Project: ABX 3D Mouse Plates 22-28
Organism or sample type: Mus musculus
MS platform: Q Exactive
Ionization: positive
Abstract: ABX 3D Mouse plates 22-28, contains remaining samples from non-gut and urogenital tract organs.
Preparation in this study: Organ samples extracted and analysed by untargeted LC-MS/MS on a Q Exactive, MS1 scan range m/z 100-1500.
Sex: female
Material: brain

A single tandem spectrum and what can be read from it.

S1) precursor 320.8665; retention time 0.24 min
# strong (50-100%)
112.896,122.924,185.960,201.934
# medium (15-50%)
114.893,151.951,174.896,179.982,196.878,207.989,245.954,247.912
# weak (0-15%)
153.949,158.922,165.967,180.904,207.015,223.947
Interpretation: Reads as inorganic or metal-containing ion. (p = 0.80)
